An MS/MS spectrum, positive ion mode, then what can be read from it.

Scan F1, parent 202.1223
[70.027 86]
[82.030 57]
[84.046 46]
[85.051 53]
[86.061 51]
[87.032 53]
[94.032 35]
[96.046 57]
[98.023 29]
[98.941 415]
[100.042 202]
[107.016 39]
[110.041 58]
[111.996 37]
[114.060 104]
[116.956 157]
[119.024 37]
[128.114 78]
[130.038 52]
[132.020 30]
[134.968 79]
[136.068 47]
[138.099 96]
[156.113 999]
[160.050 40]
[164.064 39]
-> Fragments with one fitting formula: 86.061 C4H8NO+. Observed at 32 s.

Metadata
Organism or sample type: Staphylococcus sp.
Instrument: impact HD
Preparation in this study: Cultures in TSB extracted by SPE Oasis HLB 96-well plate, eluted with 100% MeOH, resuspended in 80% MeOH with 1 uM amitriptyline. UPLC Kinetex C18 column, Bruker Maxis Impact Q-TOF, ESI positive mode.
Medium: TSB
Material: culture extract of skin isolate
Setting: human skin isolate
Extract: SPE HLB, 100% MeOH elution
Title: Human Skin Microbiome Isolates
Repository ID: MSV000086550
